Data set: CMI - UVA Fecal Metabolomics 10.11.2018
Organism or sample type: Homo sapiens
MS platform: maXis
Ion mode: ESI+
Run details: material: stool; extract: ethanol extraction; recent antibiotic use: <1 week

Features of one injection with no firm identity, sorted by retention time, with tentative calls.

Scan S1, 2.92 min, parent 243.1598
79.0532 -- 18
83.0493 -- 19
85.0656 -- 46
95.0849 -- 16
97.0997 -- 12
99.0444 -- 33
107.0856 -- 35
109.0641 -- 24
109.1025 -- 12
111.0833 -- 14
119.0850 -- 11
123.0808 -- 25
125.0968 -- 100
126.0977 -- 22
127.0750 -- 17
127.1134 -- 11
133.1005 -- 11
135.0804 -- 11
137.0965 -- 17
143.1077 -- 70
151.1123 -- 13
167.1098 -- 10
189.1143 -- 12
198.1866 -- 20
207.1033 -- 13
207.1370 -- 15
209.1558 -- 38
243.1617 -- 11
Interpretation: Ion C13H23O4+, likely [M+H]+ of C13H22O4; structure open.
Annotated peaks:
- m/z 243.1617 precursor
- m/z 151.1123 C10H15O+
- m/z 143.1077 C8H15O2+
- m/z 137.0965 C9H13O+
- m/z 133.1005 C10H13+
- m/z 127.0750 C7H11O2+
- m/z 125.0968 C8H13O+
- m/z 123.0808 C8H11O+
- m/z 119.0850 C9H11+
- m/z 109.0641 C7H9O+
- m/z 107.0856 C8H11+
- m/z 99.0444 C5H7O2+
- m/z 95.0849 C7H11+
- m/z 85.0656 C5H9O+
- m/z 83.0493 C5H7O+

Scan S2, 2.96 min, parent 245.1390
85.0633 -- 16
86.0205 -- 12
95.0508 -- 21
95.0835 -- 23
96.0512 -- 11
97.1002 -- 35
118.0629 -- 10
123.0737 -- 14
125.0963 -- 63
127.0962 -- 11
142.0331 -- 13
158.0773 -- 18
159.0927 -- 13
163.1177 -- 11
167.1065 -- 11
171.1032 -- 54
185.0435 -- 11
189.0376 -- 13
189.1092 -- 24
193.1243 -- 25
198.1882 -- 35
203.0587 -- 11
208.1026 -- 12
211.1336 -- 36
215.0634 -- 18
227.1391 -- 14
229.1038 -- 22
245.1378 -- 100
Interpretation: The ion is C12H21O5+. A better scan would help confirm this.

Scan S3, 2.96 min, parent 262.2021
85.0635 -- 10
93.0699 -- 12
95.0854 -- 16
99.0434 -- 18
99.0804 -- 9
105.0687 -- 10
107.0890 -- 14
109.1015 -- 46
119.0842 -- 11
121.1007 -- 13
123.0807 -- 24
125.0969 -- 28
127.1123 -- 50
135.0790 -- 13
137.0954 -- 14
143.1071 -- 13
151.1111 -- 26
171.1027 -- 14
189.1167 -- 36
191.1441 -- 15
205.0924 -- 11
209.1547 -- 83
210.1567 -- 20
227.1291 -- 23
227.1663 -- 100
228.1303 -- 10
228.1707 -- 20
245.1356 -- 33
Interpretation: Tentative composition C13H28NO4+. A better scan would help confirm this.
Annotated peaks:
- m/z 209.1547 C13H21O2+
- m/z 191.1441 C13H19O+
- m/z 151.1111 C10H15O+
- m/z 143.1071 C8H15O2+
- m/z 137.0954 C9H13O+
- m/z 127.1123 C8H15O+
- m/z 125.0969 C8H13O+
- m/z 123.0807 C8H11O+
- m/z 121.1007 C9H13+
- m/z 109.1015 C8H13+
- m/z 99.0804 C6H11O+
- m/z 99.0434 C5H7O2+
- m/z 95.0854 C7H11+
- m/z 93.0699 C7H9+

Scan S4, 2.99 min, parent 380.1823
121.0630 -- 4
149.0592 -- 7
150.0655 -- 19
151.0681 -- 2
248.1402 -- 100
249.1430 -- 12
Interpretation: [M+H]+ of C18H25N3O6, probably CCCCCC(=O)Cc1cnc2ccn(C3OC(CO)C(O)C3O)c(=O)n12. Class: Pyrimidine nucleosides.
Structure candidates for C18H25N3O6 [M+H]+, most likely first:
- CCCCCC(=O)Cc1cnc2ccn(C3OC(CO)C(O)C3O)c(=O)n12 0.76
- other 0.24
Annotated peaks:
- m/z 248.1402 C13H18N3O2+ (piece *n1ccc2ncc(CC(=O)CCCCC)n2c1=O)
- m/z 150.0655 C7H8N3O+
- m/z 149.0592 C9H9O2+

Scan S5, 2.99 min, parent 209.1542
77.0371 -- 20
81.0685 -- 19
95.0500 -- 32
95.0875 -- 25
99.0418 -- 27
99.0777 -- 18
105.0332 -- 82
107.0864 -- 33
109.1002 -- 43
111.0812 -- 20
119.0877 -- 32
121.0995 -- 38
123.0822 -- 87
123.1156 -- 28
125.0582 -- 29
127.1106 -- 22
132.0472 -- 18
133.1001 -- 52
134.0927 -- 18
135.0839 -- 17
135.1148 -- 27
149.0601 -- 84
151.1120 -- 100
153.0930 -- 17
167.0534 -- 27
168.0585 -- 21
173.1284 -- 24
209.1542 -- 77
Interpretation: The ion is C13H21O2+.

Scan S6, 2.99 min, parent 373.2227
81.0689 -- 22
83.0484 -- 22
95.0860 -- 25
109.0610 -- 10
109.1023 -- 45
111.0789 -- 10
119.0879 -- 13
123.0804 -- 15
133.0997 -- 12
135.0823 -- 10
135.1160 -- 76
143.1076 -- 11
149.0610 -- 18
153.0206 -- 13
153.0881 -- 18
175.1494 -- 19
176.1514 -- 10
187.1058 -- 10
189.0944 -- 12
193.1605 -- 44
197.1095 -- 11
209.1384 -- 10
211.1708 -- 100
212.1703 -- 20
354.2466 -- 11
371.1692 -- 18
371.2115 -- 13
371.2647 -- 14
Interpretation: Ion C19H33O7+, likely [M+H]+ of C19H32O7; structure open.

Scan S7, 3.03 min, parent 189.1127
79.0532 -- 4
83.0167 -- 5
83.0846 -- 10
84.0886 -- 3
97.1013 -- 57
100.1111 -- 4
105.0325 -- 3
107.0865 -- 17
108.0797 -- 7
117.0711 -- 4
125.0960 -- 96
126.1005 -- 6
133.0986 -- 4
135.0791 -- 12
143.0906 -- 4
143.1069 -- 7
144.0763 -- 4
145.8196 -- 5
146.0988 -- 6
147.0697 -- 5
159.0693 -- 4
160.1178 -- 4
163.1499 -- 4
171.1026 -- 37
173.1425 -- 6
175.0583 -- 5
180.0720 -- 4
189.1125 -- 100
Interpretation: [M+H]+ of C9H16O4; best candidate, uncertain: Azelaic acid, O=C(O)CCCCCCCC(=O)O. Class: Fatty Acyls. A better scan would help confirm this.
Structure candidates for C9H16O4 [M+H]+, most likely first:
- Azelaic acid, O=C(O)CCCCCCCC(=O)O 0.64
- other 0.36
Annotated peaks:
- m/z 189.1125 precursor
- m/z 171.1026 C9H15O3+
- m/z 143.1069 C8H15O2+
- m/z 125.0960 C8H13O+
- m/z 107.0865 C8H11+
- m/z 97.1013 C7H13+

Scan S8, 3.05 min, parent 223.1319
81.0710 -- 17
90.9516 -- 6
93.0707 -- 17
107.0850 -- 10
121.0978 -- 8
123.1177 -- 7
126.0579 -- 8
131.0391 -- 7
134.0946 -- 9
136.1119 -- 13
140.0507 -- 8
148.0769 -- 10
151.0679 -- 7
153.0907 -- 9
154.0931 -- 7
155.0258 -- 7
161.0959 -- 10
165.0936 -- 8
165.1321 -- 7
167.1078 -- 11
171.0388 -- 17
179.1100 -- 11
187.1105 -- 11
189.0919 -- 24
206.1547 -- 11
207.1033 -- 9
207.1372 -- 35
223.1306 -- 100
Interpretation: Precursor loses 2 H2O to 187.1105. Fragments with one fitting formula: 107.0850 C8H11+.
